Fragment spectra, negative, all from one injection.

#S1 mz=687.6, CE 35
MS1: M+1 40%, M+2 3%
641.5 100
Likely inorganic or metal-containing ion. This scan alone may not settle the call. Retention 53.0 min.

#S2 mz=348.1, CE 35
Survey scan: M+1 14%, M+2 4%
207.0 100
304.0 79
[M-H]- of C16H19N3O4S; a weak lead is Ampicillin, CC1(C)SC2C(NC(=O)C(N)c3ccccc3)C(=O)N2C1C(=O)O or something close to it. This scan alone may not settle the call. Retention 53.0 min.
Possible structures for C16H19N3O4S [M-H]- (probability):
  Ampicillin, CC1(C)SC2C(NC(=O)C(N)c3ccccc3)C(=O)N2C1C(=O)O, p=68%
  Penicillin T, CC1(C)SC2C(NC(=O)Cc3ccc(N)cc3)C(=O)N2C1C(=O)O, p=3%
  not listed, p=29%

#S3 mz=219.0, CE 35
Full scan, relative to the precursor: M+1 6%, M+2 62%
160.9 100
Best ion formula, uncertain: C8H5Cl2O3-. This scan alone may not settle the call. Retention 53.0 min.

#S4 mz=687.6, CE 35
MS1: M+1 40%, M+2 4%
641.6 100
Likely inorganic or metal-containing ion. This scan alone may not settle the call. Retention 53.0 min.

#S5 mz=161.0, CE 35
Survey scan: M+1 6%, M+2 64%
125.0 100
Best ion formula, uncertain: C6H3Cl2O-. Possibly formed in the source. Retention 53.0 min.

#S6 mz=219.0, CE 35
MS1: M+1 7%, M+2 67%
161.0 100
The ion is C8H5Cl2O3-. This scan alone may not settle the call. Retention 53.1 min.

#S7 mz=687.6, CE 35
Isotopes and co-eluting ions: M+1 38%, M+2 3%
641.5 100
Likely inorganic or metal-containing ion. This scan alone may not settle the call. Retention 53.1 min.

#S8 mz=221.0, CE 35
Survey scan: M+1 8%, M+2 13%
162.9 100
The ion is C8H5Cl2O3-. The selected precursor is its M+2 isotope peak. Retention 53.1 min.

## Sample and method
Listed for the study as a whole: Jatropha curcas, blank sample
Mass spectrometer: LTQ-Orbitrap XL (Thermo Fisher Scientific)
Run details: isolate: KDRI2022_SE15_JC0001; organism: Jatropha curcas; tissue: fruit; dev stage: stage 1 (female flower-buds)
Study: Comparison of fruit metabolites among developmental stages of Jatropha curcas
